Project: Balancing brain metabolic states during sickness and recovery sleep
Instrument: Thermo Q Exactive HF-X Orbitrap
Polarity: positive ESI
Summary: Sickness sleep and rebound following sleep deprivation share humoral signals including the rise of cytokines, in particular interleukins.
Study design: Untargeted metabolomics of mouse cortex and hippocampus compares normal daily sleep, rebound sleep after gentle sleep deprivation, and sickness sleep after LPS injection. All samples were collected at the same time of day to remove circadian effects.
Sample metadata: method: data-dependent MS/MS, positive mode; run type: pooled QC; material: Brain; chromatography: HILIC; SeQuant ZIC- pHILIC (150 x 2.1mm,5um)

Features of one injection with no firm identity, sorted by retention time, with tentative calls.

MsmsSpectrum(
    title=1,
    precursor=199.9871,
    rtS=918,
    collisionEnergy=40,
    peak_list=[(158.9606, 100, "CH5O5P2+ (C2H3N lost)"), (176.9711, 18)]
)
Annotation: Tentative composition C3H8NO5P2+. Estimated probability 0.89.

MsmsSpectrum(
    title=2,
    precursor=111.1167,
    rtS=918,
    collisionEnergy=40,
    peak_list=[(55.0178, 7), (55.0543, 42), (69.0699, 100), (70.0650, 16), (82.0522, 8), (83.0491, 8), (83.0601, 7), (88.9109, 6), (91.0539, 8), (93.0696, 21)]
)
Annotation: Neutral losses: C3H6 to 69.0699, C4H8 to 55.0543. Fragments with one fitting formula: 69.0699 C5H9+, 55.0543 C4H7+. No formula scored well. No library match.

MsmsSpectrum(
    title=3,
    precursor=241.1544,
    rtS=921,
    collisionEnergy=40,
    peak_list=[(123.0127, 6), (125.1073, 79, "C7H13N2+ (C5H8O3 lost)"), (126.0912, 7, "C7H12NO+ (C5H9NO2 lost)"), (158.9602, 8), (171.1127, 100, "C8H15N2O2+ (C4H6O lost)"), (230.1064, 6), (231.7870, 6), (235.9635, 18), (241.1550, 72, "C12H21N2O3+ (precursor)")]
)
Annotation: Tentative composition C12H21N2O3+. Estimated probability 0.64.
